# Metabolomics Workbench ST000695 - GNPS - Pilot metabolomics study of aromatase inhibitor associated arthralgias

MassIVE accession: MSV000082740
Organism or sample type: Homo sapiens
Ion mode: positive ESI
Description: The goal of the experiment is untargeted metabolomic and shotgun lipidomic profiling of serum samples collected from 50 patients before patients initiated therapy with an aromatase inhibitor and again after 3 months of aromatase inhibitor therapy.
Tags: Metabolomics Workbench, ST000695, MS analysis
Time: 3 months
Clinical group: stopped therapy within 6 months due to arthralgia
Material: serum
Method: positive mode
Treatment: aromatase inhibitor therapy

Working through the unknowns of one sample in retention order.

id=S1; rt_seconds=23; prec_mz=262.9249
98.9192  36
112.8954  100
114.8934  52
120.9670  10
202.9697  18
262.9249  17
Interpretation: Likely inorganic or metal-containing ion. (p = 0.80)

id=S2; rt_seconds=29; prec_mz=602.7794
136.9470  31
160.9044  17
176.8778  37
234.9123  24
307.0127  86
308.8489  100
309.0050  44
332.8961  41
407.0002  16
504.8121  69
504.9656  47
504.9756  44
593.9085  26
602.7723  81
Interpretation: Likely inorganic or metal-containing ion. (p = 0.65)

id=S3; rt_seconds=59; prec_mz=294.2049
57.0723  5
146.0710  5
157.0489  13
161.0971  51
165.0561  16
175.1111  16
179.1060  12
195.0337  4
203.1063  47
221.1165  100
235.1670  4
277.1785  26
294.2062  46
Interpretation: Precursor loses NH3 to 277.1785. Composition C17H28NO3+; not identified further. This scan alone may not settle the call. (p = 0.91)

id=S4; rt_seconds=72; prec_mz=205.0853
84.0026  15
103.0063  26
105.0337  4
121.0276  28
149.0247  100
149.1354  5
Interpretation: Ion formula probably C12H13O3+. May be an in-source fragment. (p = 0.72)

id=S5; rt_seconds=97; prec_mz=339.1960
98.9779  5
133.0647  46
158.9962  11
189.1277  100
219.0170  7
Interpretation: Ranked ion formulas (unconfirmed): C22H27O3+ (49% of fragment height).

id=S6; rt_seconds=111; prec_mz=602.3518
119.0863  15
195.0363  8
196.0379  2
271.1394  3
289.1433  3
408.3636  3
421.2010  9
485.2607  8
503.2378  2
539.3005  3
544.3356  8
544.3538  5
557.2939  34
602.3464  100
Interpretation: Precursor loses C2H7N to 557.2939. Low-mass fragments fit 119.0863 C9H11+.

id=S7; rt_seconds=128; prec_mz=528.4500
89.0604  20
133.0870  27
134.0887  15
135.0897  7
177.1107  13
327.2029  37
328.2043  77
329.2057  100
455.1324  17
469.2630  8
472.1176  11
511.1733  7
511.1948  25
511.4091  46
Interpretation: Low-mass fragments fit 133.0870 C6H13O3+, 89.0604 C4H9O2+.

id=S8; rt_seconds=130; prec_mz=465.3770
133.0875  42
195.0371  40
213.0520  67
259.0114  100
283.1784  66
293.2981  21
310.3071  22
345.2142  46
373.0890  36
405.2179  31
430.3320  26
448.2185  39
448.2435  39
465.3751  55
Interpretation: Ion formula probably C25H53O7+. This ion alone may not settle the call.

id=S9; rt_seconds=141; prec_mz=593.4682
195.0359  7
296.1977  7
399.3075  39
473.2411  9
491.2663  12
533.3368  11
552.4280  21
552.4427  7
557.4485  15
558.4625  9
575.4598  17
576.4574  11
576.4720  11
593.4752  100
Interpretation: Precursor loses H2O to 575.4598, 2 H2O to 557.4485.

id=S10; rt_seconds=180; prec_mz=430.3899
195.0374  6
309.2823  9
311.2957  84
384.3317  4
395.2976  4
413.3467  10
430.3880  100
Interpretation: Ranked ion formulas (unconfirmed): C25H52NO4+ (31% of fragment height).

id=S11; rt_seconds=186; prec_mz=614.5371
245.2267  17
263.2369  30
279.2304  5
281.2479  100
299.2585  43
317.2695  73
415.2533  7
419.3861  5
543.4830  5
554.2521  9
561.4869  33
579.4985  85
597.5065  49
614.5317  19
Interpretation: Ion C36H72NO6+, likely [M+NH4]+ of C36H68O6; structure open. (p = 0.89)

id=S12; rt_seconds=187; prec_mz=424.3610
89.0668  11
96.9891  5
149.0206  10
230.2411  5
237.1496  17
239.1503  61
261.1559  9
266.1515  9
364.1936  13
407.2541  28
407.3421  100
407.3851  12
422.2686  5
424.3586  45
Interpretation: Ion formula probably C22H50NO6+.

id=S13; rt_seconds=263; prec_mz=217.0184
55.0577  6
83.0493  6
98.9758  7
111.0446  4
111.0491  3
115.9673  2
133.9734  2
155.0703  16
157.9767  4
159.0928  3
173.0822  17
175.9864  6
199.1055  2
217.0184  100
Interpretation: Low-mass fragments fit 111.0446 C6H7O2+.

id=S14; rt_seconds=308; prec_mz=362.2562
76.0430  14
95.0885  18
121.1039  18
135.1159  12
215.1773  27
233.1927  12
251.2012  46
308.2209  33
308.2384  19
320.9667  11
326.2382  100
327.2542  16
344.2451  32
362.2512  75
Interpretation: Precursor loses H2O to 344.2451.

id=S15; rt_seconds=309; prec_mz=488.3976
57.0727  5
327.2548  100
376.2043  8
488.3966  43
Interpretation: Ion formula probably C27H54NO6+.

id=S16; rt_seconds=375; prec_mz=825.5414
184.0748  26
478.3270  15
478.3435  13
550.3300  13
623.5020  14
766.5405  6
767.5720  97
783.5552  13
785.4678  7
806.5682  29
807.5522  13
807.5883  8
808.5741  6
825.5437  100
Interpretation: Ion formula probably C47H79NaO8P+. This ion alone may not settle the call.

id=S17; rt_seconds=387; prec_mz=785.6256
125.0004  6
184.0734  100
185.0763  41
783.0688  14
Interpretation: Ion formula probably C45H87NO7P+.

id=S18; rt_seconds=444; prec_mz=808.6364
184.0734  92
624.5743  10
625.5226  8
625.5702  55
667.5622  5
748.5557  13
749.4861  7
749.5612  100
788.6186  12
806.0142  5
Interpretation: Ion formula probably C45H89N2NaO6P+. The selected precursor is its M+1 isotope peak. (p = 0.85)

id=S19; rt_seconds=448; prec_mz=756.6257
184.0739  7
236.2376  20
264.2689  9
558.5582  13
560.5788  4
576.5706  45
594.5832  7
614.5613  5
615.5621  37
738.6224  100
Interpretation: Ranked ion formulas (unconfirmed): C44H87NO6P+ (91% of fragment height).

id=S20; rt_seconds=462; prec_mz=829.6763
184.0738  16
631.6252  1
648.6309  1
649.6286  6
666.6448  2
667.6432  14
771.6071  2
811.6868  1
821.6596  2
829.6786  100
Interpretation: A weak lead: SM 42:2;O3, C47H93N2O7P, [M+H]+. (p = 0.62)

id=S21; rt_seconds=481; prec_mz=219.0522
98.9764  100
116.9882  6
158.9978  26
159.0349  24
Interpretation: Likely metal adduct ion. (p = 0.60)

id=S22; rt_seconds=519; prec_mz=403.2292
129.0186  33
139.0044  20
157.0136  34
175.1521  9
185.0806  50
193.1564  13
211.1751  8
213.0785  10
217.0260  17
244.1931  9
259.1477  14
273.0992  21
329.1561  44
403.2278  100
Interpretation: Unknown.

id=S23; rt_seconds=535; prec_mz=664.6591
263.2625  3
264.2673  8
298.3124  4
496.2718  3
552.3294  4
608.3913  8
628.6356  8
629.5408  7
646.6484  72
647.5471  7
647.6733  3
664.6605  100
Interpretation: Precursor loses H2O to 646.6484. A weak lead: Cer 43:1;O2, C43H85NO3, [M+H]+. (p = 0.56)

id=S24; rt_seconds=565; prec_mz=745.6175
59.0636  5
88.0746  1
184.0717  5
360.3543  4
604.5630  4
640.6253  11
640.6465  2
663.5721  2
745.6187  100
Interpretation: Ion formula probably C42H86N2O6P+.

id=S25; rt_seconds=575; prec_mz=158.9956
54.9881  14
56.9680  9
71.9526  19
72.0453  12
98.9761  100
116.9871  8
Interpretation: Likely inorganic or metal-containing ion. (p = 0.80)

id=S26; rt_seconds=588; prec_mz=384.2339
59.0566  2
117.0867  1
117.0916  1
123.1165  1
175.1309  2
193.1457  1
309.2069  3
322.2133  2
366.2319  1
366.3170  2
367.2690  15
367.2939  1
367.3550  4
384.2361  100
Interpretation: Composition C18H35NNaO6+; not identified further. This ion alone may not settle the call.

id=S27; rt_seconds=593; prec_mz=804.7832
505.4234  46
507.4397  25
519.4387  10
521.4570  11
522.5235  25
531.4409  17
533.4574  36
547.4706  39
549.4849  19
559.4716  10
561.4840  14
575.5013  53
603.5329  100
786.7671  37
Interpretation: Ion formula probably C52H102NO4+.

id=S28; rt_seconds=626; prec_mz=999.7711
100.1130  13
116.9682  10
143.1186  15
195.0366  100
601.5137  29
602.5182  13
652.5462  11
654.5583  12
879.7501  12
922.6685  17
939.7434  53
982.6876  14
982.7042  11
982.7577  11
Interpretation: Low-mass fragments fit 143.1186 C7H15N2O+, 100.1130 C6H14N+.

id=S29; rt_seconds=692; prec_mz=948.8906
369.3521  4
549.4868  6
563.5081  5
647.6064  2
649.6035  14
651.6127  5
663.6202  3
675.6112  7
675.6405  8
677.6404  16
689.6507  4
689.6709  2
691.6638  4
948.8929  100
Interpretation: Ion formula probably C60H118NO6+.
